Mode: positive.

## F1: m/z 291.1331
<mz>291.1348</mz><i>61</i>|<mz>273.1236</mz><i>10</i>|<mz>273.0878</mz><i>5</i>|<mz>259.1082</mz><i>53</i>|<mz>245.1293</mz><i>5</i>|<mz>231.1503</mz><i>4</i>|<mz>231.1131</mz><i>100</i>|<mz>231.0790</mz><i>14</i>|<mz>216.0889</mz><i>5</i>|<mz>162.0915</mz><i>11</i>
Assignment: Likely formula C15H18N2O4 ([M+H]+, ion C15H19N2O4+). Estimated probability 0.76. RT = 2.6 min.
Peak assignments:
291.1348 precursor
273.1236 C15H17N2O3+ (loss of H2O)
259.1082 C14H15N2O3+ (loss of CH4O)
245.1293 C14H17N2O2+ (loss of CH2O2)
231.1131 C13H15N2O2+ (loss of C2H4O2)
162.0915 C10H12NO+ (loss of C5H7NO3)

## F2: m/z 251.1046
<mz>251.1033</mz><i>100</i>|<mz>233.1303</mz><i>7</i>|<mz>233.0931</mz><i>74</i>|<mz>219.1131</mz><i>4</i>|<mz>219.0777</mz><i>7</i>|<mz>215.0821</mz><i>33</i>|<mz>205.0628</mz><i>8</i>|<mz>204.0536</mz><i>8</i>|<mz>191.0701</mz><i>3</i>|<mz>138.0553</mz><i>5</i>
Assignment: Likely formula C12H14N2O4 ([M+H]+, ion C12H15N2O4+). Estimated probability 0.73. RT = 2.6 min.
Peak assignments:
251.1033 precursor
233.0931 C12H13N2O3+ (loss of H2O)
219.0777 C11H11N2O3+ (loss of CH4O)
215.0821 C12H11N2O2+ (loss of 2 H2O)
204.0536 C10H8N2O3+•
138.0553 C7H8NO2+ (loss of C5H7NO2)

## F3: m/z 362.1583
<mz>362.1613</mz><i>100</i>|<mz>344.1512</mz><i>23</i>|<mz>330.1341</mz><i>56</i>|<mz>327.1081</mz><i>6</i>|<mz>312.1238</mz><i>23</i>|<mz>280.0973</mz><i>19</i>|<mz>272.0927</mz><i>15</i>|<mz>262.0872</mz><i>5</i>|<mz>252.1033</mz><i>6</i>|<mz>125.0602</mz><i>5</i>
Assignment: Likely formula C19H23NO6 ([M+H]+, ion C19H24NO6+). Estimated probability 0.89. RT = 2.6 min.
Peak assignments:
362.1613 precursor
344.1512 C19H22NO5+ (loss of H2O)
330.1341 C18H20NO5+ (loss of CH4O)
312.1238 C18H18NO4+ (loss of CH6O2)
280.0973 C17H14NO3+ (loss of C2H10O3)
272.0927 C15H14NO4+ (loss of C4H10O2)
262.0872 C17H12NO2+ (loss of C2H12O4)
252.1033 C16H14NO2+ (loss of C3H10O4)
125.0602 C7H9O2+

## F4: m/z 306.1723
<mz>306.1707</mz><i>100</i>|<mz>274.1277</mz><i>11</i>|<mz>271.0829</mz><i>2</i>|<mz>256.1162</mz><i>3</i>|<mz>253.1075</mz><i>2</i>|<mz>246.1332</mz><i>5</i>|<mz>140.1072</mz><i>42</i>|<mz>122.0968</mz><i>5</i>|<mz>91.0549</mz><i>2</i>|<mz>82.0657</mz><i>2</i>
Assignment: Ranked ion formulas (unconfirmed): C14H28NO4S+ (50% of fragment height). Top candidate: [M+H]+ of C14H27NO4S. Assuming C14H28NO4S+: peaks explained: 140.1072 C8H14NO+, 122.0968 C8H12N+, 91.0549 C7H7+, 82.0657 C5H8N+. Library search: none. RT = 2.6 min

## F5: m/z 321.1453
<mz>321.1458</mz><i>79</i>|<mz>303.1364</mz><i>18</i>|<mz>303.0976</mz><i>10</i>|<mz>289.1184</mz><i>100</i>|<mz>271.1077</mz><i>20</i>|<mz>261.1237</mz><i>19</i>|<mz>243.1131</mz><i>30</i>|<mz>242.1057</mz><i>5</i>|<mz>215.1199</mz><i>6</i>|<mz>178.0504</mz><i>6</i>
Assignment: Likely formula C16H20N2O5 ([M+H]+, ion C16H21N2O5+). Estimated probability 0.72. RT = 2.6 min.
Peak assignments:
321.1458 precursor
303.1364 C16H19N2O4+ (loss of H2O)
289.1184 C15H17N2O4+ (loss of CH4O)
271.1077 C15H15N2O3+ (loss of CH6O2)
261.1237 C14H17N2O3+ (loss of C2H4O2)
243.1131 C14H15N2O2+ (loss of C2H6O3)
178.0504 C9H8NO3+ (loss of C7H13NO2)

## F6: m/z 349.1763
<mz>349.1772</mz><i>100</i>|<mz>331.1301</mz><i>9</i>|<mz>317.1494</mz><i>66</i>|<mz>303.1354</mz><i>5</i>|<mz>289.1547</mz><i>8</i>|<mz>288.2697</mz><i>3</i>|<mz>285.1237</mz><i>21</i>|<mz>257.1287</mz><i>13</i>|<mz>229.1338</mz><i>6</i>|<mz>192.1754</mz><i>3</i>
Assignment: Likely formula C18H24N2O5 ([M+H]+, ion C18H25N2O5+). Estimated probability 0.74. RT = 2.6 min.
Peak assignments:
349.1772 precursor
317.1494 C17H21N2O4+ (loss of CH4O)
303.1354 C16H19N2O4+ (loss of C2H6O)
289.1547 C16H21N2O3+ (loss of C2H4O2)
285.1237 C16H17N2O3+ (loss of C2H8O2)
257.1287 C15H17N2O2+ (loss of C3H8O3)
229.1338 C14H17N2O+ (loss of C4H8O4)
192.1754 C13H22N+ (loss of C5H3NO5)

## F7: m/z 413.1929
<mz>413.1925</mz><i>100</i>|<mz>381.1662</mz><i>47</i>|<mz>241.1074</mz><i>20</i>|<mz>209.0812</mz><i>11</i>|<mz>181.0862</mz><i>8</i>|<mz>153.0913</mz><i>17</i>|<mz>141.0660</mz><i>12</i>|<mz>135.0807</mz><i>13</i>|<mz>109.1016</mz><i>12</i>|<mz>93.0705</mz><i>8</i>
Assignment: By mass alone: 141.0660 C6H9N2O2+, 109.1016 C8H13+, 93.0705 C7H9+. Ranked ion formulas (unconfirmed): C19H29N2O8+ (90% of fragment height). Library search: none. RT = 2.6 min

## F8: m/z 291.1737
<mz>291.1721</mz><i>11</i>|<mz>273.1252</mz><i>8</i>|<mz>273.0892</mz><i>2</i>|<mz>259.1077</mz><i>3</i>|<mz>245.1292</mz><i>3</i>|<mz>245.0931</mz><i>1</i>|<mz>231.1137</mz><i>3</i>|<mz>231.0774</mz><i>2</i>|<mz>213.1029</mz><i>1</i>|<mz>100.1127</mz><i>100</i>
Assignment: By mass alone: 100.1127 C6H14N+. Ranked ion formulas (unconfirmed): C13H27N2O3S+ (38% of fragment height). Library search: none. RT = 2.7 min

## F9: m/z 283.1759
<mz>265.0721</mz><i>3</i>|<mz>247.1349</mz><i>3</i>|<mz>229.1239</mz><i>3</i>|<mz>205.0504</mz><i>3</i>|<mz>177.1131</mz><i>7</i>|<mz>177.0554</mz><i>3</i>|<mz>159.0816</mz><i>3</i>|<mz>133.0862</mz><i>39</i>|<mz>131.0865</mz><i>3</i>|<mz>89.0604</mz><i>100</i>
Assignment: Likely Hexaethylene glycol, OCCOCCOCCOCCOCCOCCO (C12H26O7, [M+H]+). Class: Organooxygen compounds. Estimated probability 0.80. RT = 2.7 min.
Chance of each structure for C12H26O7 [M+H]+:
80% Hexaethylene glycol, OCCOCCOCCOCCOCCOCCO
20% other
Peak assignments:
177.1131 C8H17O4+ (*CCOCCOCCOCCO)
133.0862 C6H13O3+ (*CCOCCOCCO)
89.0604 C4H9O2+ (*CCOCCO)

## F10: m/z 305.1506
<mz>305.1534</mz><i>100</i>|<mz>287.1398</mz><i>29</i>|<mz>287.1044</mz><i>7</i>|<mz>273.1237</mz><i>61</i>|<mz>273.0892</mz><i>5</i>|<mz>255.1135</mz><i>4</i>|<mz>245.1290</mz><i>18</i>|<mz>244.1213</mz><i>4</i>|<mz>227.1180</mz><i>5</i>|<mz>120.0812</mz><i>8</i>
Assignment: Ranked ion formulas (unconfirmed): C16H21N2O4+ (84% of fragment height). Top candidate: [M+H]+ of C16H20N2O4. Assuming C16H21N2O4+: main product ions: 287.1398 C16H19N2O3+, 273.1237 C15H17N2O3+, 255.1135 C15H15N2O2+, 245.1290 C14H17N2O2+, 227.1180 C14H15N2O+, 120.0812 C8H10N+. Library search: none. RT = 2.7 min

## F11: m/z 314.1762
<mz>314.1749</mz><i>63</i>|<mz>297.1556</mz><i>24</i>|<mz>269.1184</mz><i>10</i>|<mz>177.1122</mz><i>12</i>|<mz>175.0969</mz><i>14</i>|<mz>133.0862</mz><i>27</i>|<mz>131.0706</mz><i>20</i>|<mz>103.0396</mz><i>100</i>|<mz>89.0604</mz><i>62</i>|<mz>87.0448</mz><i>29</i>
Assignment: By mass alone: 103.0396 C4H7O3+, 89.0604 C4H9O2+, 87.0448 C4H7O2+. Commonly read as 89.0604 (polyethylene glycol unit), though other structures fit. No confident formula. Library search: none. RT = 2.7 min

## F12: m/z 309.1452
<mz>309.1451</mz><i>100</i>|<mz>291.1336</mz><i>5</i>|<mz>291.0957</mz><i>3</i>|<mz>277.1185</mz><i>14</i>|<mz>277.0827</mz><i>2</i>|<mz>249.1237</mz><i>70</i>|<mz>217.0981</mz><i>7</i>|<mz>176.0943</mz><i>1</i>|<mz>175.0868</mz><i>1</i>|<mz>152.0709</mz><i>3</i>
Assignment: Likely formula C15H20N2O5 ([M+H]+, ion C15H21N2O5+). Estimated probability 0.73. RT = 2.7 min.
Peak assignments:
309.1451 precursor
291.1336 C15H19N2O4+ (loss of H2O)
277.1185 C14H17N2O4+ (loss of CH4O)
249.1237 C13H17N2O3+ (loss of C2H4O2)
217.0981 C12H13N2O2+ (loss of C3H8O3)

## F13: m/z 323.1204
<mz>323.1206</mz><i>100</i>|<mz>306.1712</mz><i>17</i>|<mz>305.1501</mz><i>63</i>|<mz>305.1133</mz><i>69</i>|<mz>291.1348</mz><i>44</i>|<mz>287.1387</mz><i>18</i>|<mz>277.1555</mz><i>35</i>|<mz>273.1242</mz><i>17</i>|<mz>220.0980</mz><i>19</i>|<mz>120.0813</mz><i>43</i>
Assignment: By mass alone: 120.0813 C8H10N+. Commonly read as 120.0813 (phenylalanine immonium), though other structures fit. No confident formula. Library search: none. RT = 2.7 min

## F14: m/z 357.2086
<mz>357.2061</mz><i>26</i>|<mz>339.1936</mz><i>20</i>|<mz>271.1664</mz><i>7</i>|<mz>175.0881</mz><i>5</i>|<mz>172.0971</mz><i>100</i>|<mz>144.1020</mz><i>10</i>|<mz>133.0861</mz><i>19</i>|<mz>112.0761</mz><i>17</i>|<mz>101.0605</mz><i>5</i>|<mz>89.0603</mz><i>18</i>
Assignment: By mass alone: 112.0761 C6H10NO+, 101.0605 C5H9O2+, 89.0603 C4H9O2+. Commonly read as 89.0603 (polyethylene glycol unit), though other structures fit. No confident formula. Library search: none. RT = 2.7 min

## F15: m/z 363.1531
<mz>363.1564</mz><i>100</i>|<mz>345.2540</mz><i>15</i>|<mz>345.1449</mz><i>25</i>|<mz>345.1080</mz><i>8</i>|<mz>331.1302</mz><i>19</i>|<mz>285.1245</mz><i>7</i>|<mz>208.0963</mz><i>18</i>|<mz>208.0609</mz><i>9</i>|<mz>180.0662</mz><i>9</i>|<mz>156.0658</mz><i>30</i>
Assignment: Likely formula C18H22N2O6 ([M+H]+, ion C18H23N2O6+). A better scan would help confirm this. Estimated probability 0.80. RT = 2.7 min.
Peak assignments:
363.1564 precursor
345.1449 C18H21N2O5+ (loss of H2O)
331.1302 C17H19N2O5+ (loss of CH4O)
285.1245 C16H17N2O3+ (loss of C2H6O3)
208.0609 C10H10NO4+ (loss of C8H13NO2)
180.0662 C9H10NO3+ (loss of C9H13NO3)
156.0658 C7H10NO3+

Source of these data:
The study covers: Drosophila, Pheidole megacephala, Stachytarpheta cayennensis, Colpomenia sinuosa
Instrument: Q Exactive
Sample metadata: latitude and longitude as deposited: 21.64 N, 158.05 W; method: C18 reverse phase, positive mode, Q Exactive; material: seawater dissolved organic matter; extract: methanol (100%)
Dataset: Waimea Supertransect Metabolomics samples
